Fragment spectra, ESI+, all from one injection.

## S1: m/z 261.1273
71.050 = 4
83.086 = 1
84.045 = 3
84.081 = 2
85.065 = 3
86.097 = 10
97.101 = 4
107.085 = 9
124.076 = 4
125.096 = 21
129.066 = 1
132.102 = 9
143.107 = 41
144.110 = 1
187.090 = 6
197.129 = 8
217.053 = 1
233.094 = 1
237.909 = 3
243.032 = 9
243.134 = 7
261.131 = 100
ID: Small ions: 124.076 C7H10NO+, 107.085 C8H11+, 97.101 C7H13+, 86.097 C5H12N+, 85.065 C5H9O+, 84.081 C5H10N+, 84.045 C4H6NO+, 71.050 C4H7O+. Ranked ion formulas (unconfirmed): C11H21N2O3S+ 0.29. RT = 54 s

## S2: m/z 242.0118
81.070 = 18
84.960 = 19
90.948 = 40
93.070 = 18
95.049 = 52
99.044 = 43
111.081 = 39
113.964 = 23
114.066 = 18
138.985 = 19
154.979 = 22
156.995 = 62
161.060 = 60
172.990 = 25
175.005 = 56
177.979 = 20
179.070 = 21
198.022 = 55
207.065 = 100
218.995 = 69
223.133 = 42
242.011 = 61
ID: Probably not a sample metabolite as such: iron adduct ion, FeC8H12NO4+. RT = 54 s

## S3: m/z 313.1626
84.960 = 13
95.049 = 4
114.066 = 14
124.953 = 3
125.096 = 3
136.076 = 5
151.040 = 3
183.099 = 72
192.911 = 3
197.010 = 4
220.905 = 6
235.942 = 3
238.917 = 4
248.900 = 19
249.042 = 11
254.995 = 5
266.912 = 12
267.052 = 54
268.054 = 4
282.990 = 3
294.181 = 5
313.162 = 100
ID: Likely formula C14H26O6 ([M+Na]+, ion C14H26NaO6+). RT = 55 s

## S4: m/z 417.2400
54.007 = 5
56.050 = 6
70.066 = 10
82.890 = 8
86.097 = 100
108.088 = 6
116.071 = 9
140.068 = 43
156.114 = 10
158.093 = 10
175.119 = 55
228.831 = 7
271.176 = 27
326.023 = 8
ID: Small ions: 116.071 C5H10NO2+, 86.097 C5H12N+, 70.066 C4H8N+, 56.050 C3H6N+. RT = 55 s

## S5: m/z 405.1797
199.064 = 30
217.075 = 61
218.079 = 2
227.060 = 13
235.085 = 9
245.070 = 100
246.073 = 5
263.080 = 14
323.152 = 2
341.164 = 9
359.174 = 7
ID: Ranked ion formulas (unconfirmed): C16H29N4O6S+ 0.18. RT = 55 s

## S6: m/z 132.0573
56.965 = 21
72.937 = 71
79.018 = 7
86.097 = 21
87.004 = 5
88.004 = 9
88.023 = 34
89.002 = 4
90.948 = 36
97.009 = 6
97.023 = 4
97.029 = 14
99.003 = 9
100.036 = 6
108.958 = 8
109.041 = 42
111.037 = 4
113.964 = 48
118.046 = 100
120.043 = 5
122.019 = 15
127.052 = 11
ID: Small ions: 79.018 C5H3O+. RT = 58 s

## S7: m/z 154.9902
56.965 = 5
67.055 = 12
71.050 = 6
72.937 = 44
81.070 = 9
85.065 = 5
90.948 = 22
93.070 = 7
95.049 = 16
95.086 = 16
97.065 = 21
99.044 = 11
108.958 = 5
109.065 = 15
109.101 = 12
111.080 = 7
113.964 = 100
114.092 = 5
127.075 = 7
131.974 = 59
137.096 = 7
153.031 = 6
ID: Probably not a sample metabolite as such: iron adduct ion, FeC4H7N2O+. RT = 59 s

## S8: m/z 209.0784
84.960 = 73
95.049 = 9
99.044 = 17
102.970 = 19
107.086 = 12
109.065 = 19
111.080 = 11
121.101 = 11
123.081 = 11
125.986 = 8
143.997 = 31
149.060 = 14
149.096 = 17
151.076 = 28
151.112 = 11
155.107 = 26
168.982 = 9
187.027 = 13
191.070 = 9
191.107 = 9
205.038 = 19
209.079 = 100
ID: The ion is C9H14NaO4+. Another ion of the same compound would help confirm this. RT = 60 s

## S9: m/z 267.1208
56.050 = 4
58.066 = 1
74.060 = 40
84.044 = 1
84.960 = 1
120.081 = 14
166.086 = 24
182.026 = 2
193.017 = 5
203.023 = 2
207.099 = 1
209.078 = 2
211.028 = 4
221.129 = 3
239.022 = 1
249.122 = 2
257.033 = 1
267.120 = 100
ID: Small ions: 120.081 C8H10N+, 74.060 C3H8NO+, 56.050 C3H6N+. RT = 61 s

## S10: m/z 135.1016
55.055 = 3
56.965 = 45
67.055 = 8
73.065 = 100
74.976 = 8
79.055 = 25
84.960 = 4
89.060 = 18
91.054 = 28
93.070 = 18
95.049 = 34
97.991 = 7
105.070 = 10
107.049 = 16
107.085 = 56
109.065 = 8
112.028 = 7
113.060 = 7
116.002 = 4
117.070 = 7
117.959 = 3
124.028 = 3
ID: [M+H]+ of C6H14O3; best candidate, uncertain: 2-(2-Ethoxyethoxy)ethanol, CCOCCOCCO. Much of the strong signal is not assigned to this ion. RT = 63 s

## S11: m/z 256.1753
81.070 = 3
84.960 = 8
89.060 = 100 [C4H9O2+ (*CCOCCO)]
99.044 = 3
111.080 = 3
133.086 = 65
140.068 = 9
151.097 = 5 [C6H15O4+ (*OCCOCCOCCO)]
176.938 = 5
177.112 = 9 [C8H17O4+ (*CCOCCOCCOCCO)]
187.028 = 7
195.123 = 3
204.934 = 5
205.038 = 10
222.944 = 4
232.928 = 11
239.129 = 3
239.149 = 67 [C10H23O6+ (loss of NH3)]
250.939 = 8
ID: [M+NH4]+ of C10H22O6, probably pentaethylene glycol, OCCOCCOCCOCCOCCO. Class: Organooxygen compounds. RT = 63 s.
Ranked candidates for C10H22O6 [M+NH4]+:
  pentaethylene glycol, OCCOCCOCCOCCOCCO: 82%
  other: 18%

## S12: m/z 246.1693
61.040 = 27
88.076 = 22
95.049 = 37 [C6H7O+]
97.065 = 12 [C6H9O+]
99.044 = 41 [C5H7O2+]
109.065 = 14 [C7H9O+]
111.045 = 13 [C6H7O2+]
111.081 = 14 [C7H11O+]
113.060 = 12 [C6H9O2+]
123.081 = 13
125.060 = 29 [C7H9O2+]
146.060 = 27
151.076 = 35 [C9H11O2+ (loss of C3H13NO2)]
165.091 = 33 [C10H13O2+ (loss of C2H11NO2)]
187.028 = 12
187.097 = 75 [C9H15O4+ (loss of C3H9N)]
188.071 = 100
193.086 = 27
205.038 = 15
211.096 = 37
217.075 = 39
246.169 = 57 [C12H24NO4+ precursor]
ID: Tentative composition C12H24NO4+. A better scan would help confirm this. RT = 64 s

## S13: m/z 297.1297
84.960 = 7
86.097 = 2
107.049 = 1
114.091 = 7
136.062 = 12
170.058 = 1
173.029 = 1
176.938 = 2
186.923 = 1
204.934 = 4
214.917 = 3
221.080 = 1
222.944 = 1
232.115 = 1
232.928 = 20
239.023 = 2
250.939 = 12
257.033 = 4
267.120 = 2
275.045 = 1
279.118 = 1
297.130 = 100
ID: Reads as inorganic or metal-containing ion. A better scan would help confirm this. RT = 64 s

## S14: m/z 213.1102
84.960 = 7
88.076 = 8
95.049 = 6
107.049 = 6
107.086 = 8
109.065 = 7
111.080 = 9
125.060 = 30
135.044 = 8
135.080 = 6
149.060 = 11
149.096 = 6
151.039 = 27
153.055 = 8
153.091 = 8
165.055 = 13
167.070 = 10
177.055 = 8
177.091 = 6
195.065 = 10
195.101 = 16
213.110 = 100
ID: Tentative composition C9H18NaO4+. The call may need more than this one scan. RT = 65 s

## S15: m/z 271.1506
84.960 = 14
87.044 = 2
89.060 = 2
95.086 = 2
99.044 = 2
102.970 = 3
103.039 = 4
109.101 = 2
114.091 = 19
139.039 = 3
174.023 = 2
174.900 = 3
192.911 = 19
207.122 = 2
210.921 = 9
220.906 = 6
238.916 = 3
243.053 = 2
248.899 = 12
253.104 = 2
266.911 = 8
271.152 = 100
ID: Tentative composition C12H24NaO5+. A better scan would help confirm this. RT = 66 s

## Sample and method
Organism: Homo sapiens
Instrument: Q Exactive
Preparation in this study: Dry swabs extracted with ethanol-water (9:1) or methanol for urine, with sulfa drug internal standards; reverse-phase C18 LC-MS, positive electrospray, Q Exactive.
Extract: ethanol-water (9:1)
Method: C18 positive ESI, Q Exactive
Clinical group: healthy
Material: vagina
Data set: Amerindians UrbanizationGradient
